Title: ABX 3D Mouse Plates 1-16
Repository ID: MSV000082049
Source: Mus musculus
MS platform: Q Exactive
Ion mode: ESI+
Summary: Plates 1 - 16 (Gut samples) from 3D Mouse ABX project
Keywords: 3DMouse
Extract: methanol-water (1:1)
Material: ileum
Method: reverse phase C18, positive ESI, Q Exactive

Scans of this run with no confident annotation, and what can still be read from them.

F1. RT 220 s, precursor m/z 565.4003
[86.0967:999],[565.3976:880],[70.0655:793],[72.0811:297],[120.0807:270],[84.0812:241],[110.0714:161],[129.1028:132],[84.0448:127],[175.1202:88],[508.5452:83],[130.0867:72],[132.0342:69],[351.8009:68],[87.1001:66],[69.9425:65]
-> Candidate ion formulas, none certain: C35H53N2O4+ 0.43. Low-mass fragments fit 120.0807 C8H10N+, 86.0967 C5H12N+, 84.0812 C5H10N+, 72.0811 C4H10N+, 70.0655 C4H8N+. Often a marker: 120.0807 (phenylalanine immonium), 86.0967 (leucine or isoleucine immonium), 84.0812 (lysine or pipecolate immonium); isomers are possible.

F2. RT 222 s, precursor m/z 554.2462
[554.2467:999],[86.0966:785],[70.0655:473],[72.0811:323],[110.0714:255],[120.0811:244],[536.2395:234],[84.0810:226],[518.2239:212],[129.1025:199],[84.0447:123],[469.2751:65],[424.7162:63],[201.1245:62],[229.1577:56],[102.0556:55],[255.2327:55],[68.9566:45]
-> Candidate ion formulas, none certain: C27H37N3NaO8+ 0.27. Low-mass fragments fit 120.0811 C8H10N+, 110.0714 C5H8N3+, 86.0966 C5H12N+, 72.0811 C4H10N+, 70.0655 C4H8N+. Often a marker: 120.0811 (phenylalanine immonium), 110.0714 (histidine immonium), 86.0966 (leucine or isoleucine immonium); isomers are possible.

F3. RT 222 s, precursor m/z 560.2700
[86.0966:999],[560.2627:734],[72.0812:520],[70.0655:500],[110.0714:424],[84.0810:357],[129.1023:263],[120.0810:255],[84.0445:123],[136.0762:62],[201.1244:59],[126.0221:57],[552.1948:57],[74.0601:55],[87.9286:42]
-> Low-mass fragments fit 110.0714 C5H8N3+, 86.0966 C5H12N+, 84.0810 C5H10N+, 72.0812 C4H10N+, 70.0655 C4H8N+. Often a marker: 110.0714 (histidine immonium), 86.0966 (leucine or isoleucine immonium), 84.0810 (lysine or pipecolate immonium); isomers are possible.

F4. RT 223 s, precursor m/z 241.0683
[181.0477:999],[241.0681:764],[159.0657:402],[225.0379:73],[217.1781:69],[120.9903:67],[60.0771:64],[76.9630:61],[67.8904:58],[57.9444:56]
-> [M+Na]+ of C9H14O6; best candidate, uncertain: triacetin, CC(=O)OCC(COC(C)=O)OC(C)=O. Estimated probability 0.55.
Possible structures for C9H14O6 [M+Na]+ (probability): 0.55 triacetin, CC(=O)OCC(COC(C)=O)OC(C)=O; 0.05 dimethyl 3-acetyloxypentanedioate, COC(=O)CC(CC(=O)OC)OC(C)=O; 0.40 not listed

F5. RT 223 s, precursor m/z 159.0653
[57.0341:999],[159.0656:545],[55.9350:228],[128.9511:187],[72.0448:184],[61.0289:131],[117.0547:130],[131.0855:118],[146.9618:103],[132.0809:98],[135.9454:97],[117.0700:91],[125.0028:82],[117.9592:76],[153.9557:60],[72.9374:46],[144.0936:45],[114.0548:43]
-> Fragment formulas: 117.0547 C5H9O3+, 61.0289 C2H5O2+, 57.0341 C3H5O+. Ion formula probably C7H11O4+. Possibly formed in the source. Estimated probability 0.74.

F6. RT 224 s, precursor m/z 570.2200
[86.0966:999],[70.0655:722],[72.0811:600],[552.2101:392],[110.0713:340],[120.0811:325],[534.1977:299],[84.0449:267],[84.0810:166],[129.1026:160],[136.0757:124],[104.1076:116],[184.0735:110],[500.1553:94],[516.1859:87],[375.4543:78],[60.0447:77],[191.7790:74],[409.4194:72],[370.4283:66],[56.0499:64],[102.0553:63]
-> Candidate ion formulas, none certain: C27H32N5O9+ 0.14. Precursor loses H2O to 552.2101. Low-mass fragments fit 120.0811 C8H10N+, 110.0713 C5H8N3+, 86.0966 C5H12N+, 72.0811 C4H10N+, 70.0655 C4H8N+. Often a marker: 120.0811 (phenylalanine immonium), 110.0713 (histidine immonium), 70.0655 (proline immonium); isomers are possible.

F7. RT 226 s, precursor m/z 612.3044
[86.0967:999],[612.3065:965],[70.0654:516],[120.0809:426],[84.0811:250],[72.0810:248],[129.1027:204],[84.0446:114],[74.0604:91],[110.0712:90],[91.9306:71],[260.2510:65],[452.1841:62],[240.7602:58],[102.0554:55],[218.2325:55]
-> Candidate ion formulas, none certain: C34H43N3NaO6+ 0.10. Low-mass fragments fit 120.0809 C8H10N+, 86.0967 C5H12N+, 84.0811 C5H10N+, 72.0810 C4H10N+, 70.0654 C4H8N+. Often a marker: 120.0809 (phenylalanine immonium), 86.0967 (leucine or isoleucine immonium), 84.0811 (lysine or pipecolate immonium); isomers are possible.

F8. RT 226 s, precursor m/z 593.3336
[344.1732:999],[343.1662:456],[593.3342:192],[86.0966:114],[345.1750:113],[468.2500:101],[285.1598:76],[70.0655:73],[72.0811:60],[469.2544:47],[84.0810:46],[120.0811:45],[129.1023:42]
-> Peaks explained: 343.1662 C19H23N2O4+, 86.0966 C5H12N+. C33H45N4O6+; most likely C33H44N4O6 as [M+H]+. No structure assigned. Class: Tetrapyrroles and derivatives. Estimated probability 0.74.
Possible structures for C33H44N4O6 [M+H]+ (probability): 0.16 CCC1=C(C)C(Cc2[nH]c(C=C3N=C(CC4NC(=O)C(C)C4CC)C(C)=C3CCC(=O)O)c(CCC(=O)O)c2C)NC1=O (in silico); 0.84 not listed

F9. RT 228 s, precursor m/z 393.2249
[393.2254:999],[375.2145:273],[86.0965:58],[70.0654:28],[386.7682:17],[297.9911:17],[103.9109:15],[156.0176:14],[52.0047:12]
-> Precursor loses H2O to 375.2145. Low-mass fragments fit 86.0965 C5H12N+, 70.0654 C4H8N+. Often a marker: 86.0965 (leucine or isoleucine immonium); isomers are possible.

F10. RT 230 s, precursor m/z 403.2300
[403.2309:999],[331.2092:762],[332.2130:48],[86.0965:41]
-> Ion formula probably C18H36NaO8+. Estimated probability 0.66.
Possible structures for C18H36O8 [M+Na]+ (probability): 0.18 CC(O)COC(C)COC(C)COC(C)COC(C)COCCC(=O)O; 0.11 CCC(C)COCCOCCOCCOCCOCCOCCC(=O)O; 0.03 CC(O)COC(C)COC(C)COC(C)COC(C)COC(C)C(=O)O (in silico); 0.68 not listed

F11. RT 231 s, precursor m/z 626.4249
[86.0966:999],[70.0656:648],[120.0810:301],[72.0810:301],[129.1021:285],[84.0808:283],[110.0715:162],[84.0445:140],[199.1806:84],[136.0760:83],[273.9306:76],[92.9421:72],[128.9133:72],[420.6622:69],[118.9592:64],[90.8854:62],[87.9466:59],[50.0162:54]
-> C30H56N7O7+; most likely C30H55N7O7 as [M+H]+. No structure assigned. This scan alone may not settle the call. Estimated probability 0.89.

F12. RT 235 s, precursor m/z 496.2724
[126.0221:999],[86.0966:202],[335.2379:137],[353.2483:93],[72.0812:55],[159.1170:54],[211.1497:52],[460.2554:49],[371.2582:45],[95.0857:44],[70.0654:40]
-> C26H42NO6S+; most likely C26H41NO6S as [M+H]+. No structure assigned. Estimated probability 0.82.

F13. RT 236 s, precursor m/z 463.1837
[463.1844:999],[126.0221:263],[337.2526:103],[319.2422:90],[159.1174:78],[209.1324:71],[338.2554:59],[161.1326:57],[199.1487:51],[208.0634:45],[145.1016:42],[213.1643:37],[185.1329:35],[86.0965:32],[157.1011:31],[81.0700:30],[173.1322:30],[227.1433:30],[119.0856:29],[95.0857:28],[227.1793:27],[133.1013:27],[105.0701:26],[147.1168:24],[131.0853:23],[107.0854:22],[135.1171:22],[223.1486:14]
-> [M+Na]+ of C24H28N2O6; best candidate, uncertain: Diferuloyl putrescine, COc1cc(C=CC(=O)NCCCCNC(=O)C=Cc2ccc(O)c(OC)c2)ccc1O. This scan alone may not settle the call. Estimated probability 0.61.
Possible structures for C24H28N2O6 [M+Na]+ (probability): 0.61 Diferuloyl putrescine, COc1cc(C=CC(=O)NCCCCNC(=O)C=Cc2ccc(O)c(OC)c2)ccc1O; 0.04 COc1ccc(C=CC(=O)NCCCCNC(=O)C=Cc2ccc(OC)c(O)c2)cc1O; 0.35 not listed

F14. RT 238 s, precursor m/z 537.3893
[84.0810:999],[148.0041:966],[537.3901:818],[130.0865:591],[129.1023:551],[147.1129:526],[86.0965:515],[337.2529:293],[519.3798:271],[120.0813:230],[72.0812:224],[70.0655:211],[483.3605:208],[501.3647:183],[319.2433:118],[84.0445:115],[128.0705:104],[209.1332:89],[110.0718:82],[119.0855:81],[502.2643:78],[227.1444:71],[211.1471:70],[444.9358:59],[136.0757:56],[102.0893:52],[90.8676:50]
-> Likely Lys-CA, CC(CCC(=O)NC(CCCCN)C(=O)O)C1CCC2C3C(O)CC4CC(O)CCC4(C)C3CC(O)C12C or a close isomer (C30H52N2O6, [M+H]+). Estimated probability 0.81.
Possible structures for C30H52N2O6 [M+H]+ (probability): 0.31 Lys-CA, CC(CCC(=O)NC(CCCCN)C(=O)O)C1CCC2C3C(O)CC4CC(O)CCC4(C)C3CC(O)C12C; 0.69 not listed

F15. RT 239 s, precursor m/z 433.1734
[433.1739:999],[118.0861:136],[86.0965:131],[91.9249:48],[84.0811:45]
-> [M+Na]+ of C23H26N2O5; best candidate, uncertain: COc1cc(C=CC(=O)NCCCCNC(=O)C=Cc2ccc(O)cc2)ccc1O. Class: Cinnamic acids and derivatives. This ion alone may not settle the call. Estimated probability 0.68.

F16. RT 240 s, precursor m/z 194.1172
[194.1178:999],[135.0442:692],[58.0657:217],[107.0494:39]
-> Peaks explained: 135.0442 C8H7O2+, 107.0494 C7H7O+, 58.0657 C3H8N+. [M]+ of C11H16NO2; best candidate, uncertain: (4-carboxyphenyl)methyl-trimethylazanium, C[N+](C)(C)Cc1ccc(C(=O)O)cc1. Estimated probability 0.58.
Possible structures for C11H16NO2 [M]+ (probability): 0.58 (4-carboxyphenyl)methyl-trimethylazanium, C[N+](C)(C)Cc1ccc(C(=O)O)cc1; 0.06 (3-carboxyphenyl)methyl-trimethylazanium, C[N+](C)(C)Cc1cccc(C(=O)O)c1; 0.36 not listed

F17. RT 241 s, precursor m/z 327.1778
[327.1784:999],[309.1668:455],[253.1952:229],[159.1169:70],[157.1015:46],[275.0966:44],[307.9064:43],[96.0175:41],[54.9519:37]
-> Ion formula probably C15H28NaO6+. This scan alone may not settle the call. Estimated probability 0.88.

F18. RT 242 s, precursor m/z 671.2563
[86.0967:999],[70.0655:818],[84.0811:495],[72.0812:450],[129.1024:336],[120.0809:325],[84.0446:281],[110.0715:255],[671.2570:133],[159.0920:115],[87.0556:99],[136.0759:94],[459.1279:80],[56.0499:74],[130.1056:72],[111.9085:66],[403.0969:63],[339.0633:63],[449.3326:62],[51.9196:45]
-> Ion formula probably C35H40N2NaO10+. This ion alone may not settle the call. Estimated probability 0.76.

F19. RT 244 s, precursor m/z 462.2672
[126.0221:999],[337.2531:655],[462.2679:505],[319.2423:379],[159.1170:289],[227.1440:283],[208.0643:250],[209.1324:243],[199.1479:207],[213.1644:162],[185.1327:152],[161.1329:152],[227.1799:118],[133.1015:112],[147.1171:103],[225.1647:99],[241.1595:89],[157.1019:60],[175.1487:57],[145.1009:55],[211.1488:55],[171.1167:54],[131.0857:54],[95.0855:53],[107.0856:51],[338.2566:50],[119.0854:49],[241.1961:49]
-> Ion formula probably C26H40NO4S+. Estimated probability 0.64.
